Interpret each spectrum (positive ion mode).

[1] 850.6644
146.981	33
184.073	999
185.076	60
789.576	49
790.575	47
791.591	44	C47H84O7P+ loss of C3H9N
848.651	119
850.664	99	C50H93NO7P+ precursor
Call: Ion C50H93NO7P+, likely [M+H]+ of C50H92NO7P; structure open. tR 13.1 min.

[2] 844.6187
146.984	163	C4H4O4P+
164.993	115
184.074	999
783.528	269
785.541	313
786.542	185	C46H77NO7P+ loss of C4H10
787.553	389
788.567	134	C47H81O7P+•
789.578	166	C47H82O7P+ loss of C3H5N
844.623	372
Call: A weak lead: PC O-42:8, C50H86NO7P, [M+H]+. tR 12.9 min.

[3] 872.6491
86.099	128
146.979	146
184.072	999
810.595	131
811.562	131
813.580	261	C49H82O7P+ loss of C3H9N
814.567	187
815.595	459	C49H84O7P+ loss of C3H7N
817.611	343
872.645	267	C52H91NO7P+ precursor
Call: A weak lead: PC 44:6, C52H92NO8P, [M+H-H2O]+. tR 12.9 min.

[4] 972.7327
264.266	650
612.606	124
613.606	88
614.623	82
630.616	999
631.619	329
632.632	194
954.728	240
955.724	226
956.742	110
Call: Ion formula probably C54H102NO13+. This spectrum alone may not be enough to confirm it. tR 13.2 min.

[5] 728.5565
184.072	265
307.299	121	C21H39O+
337.273	639	C21H37O3+
338.276	123
339.288	764	C21H39O3+
340.291	193
363.288	163	C23H39O3+
392.294	157	C27H38NO+
685.433	999
686.438	429
Call: Ion formula probably C41H79NO7P+. Class: Glycerophospholipids. tR 13.1 min.

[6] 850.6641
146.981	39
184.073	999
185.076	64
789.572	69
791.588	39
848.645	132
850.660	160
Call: Ion C50H93NO7P+, likely [M+H]+ of C50H92NO7P; structure open. Class: Glycerophospholipids. A better scan would help confirm this. tR 12.9 min.

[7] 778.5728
164.005	132
184.073	999
185.076	117
361.274	142	C23H37O3+
387.298	75
732.508	90
733.504	78
734.519	62
775.554	89
776.546	133
Call: Ion formula probably C45H81NO7P+. Class: Glycerophospholipids. A better scan would help confirm this. tR 13.0 min.

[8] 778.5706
164.008	71
184.073	999
185.076	95
361.273	111	C23H37O3+
387.286	153
389.306	118
392.289	59
775.544	60
775.641	58
776.641	57
Call: Ion formula probably C45H81NO7P+. Class: Glycerophospholipids. A better scan would help confirm this. tR 13.2 min.

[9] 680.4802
439.204	132	C26H32O4P+
495.265	825	C30H40O4P+
496.268	314
551.329	999	C34H48O4P+
552.332	331
607.391	967	C38H56O4P+ loss of C4H11N
608.391	369
609.396	104
663.454	527	C42H64O4P+ loss of NH3
664.456	286
Call: Likely Tris(2,4-di-tert-butylphenyl)phosphate, CC(C)(C)c1ccc(OP(=O)(Oc2ccc(C(C)(C)C)cc2C(C)(C)C)Oc2ccc(C(C)(C)C)cc2C(C)(C)C)c(C(C)(C)C)c1 or a close isomer (C42H63O4P, [M+NH4]+). Class: Organic phosphoric acids and derivatives. tR 13.1 min.
Ranked candidates for C42H63O4P [M+NH4]+: Tris(2,4-di-tert-butylphenyl)phosphate, CC(C)(C)c1ccc(OP(=O)(Oc2ccc(C(C)(C)C)cc2C(C)(C)C)Oc2ccc(C(C)(C)C)cc2C(C)(C)C)c(C(C)(C)C)c1: 0.40 | not listed: 0.60

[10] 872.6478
184.073	999
184.177	64
229.008	69
670.623	62
689.589	68
813.573	176	C47H83NaO7P+ loss of C3H9N
815.574	182
817.606	215
870.665	90
872.641	286	C50H92NNaO7P+ precursor
Call: Ion formula probably C50H92NNaO7P+. This ion alone may not settle the call. tR 13.0 min.

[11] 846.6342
146.981	98	C2H5NaO4P+
184.073	999
185.076	91
785.546	131
787.550	128
788.567	156	C45H82NaO7P+•
789.571	218
789.614	114
844.613	200
846.641	225	C48H90NNaO7P+ precursor
Call: Ion formula probably C48H90NNaO7P+. This ion alone may not settle the call. tR 13.0 min.

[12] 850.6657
146.982	55
184.073	999
185.078	57
788.563	35
789.576	121
790.578	57
791.592	67	C47H84O7P+ loss of C3H9N
847.647	34
848.650	181
850.664	159	C50H93NO7P+ precursor
Call: Ion C50H93NO7P+, likely [M+H]+ of C50H92NO7P; structure open. Class: Glycerophospholipids. A better scan would help confirm this. tR 13.0 min.

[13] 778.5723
146.978	61
164.009	127
184.073	999
185.078	81
361.273	69	C23H37O3+
387.287	114	C25H39O3+
732.506	98
733.515	67	C43H74O7P+ loss of C2H7N
775.554	71
776.549	85
Call: Ion C45H81NO7P+, likely [M+H]+ of C45H80NO7P; structure open. Class: Glycerophospholipids. tR 12.9 min.

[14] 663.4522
439.201	323	C26H32O4P+
440.200	95
495.265	999	C30H40O4P+
496.263	322
551.332	513
552.331	150
607.390	318	C38H56O4P+ loss of C4H8
608.396	215	C38H57O4P+•
609.403	63	C38H58O4P+ loss of C4H6
663.460	87
Call: Likely Tris(2,4-di-tert-butylphenyl)phosphate, CC(C)(C)c1ccc(OP(=O)(Oc2ccc(C(C)(C)C)cc2C(C)(C)C)Oc2ccc(C(C)(C)C)cc2C(C)(C)C)c(C(C)(C)C)c1 or a close isomer (C42H63O4P, [M+H]+). Class: Organic phosphoric acids and derivatives. tR 13.1 min.
Ranked candidates for C42H63O4P [M+H]+: Tris(2,4-di-tert-butylphenyl)phosphate, CC(C)(C)c1ccc(OP(=O)(Oc2ccc(C(C)(C)C)cc2C(C)(C)C)Oc2ccc(C(C)(C)C)cc2C(C)(C)C)c(C(C)(C)C)c1: 0.41 | not listed: 0.59

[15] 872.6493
146.982	45
184.073	999
285.997	45
691.593	39
812.565	37
813.570	63
814.584	50
815.594	90	C49H84O7P+ loss of C3H7N
817.611	99	C49H86O7P+ loss of C3H5N
872.646	92	C52H91NO7P+ precursor
Call: Ion formula probably C52H91NO7P+. tR 13.3 min.

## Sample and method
Sample origin: Homo sapiens
MS platform: maXis
Study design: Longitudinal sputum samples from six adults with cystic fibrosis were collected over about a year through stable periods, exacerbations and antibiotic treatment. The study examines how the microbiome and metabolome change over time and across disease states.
Material: sputum
Clinical group: cystic fibrosis
Method: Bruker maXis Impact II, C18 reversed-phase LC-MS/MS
Extract: ethyl acetate and methanol
Project: Longitudinal CF Sputum Samples
Keywords: Cystic Fibrosis
Accession: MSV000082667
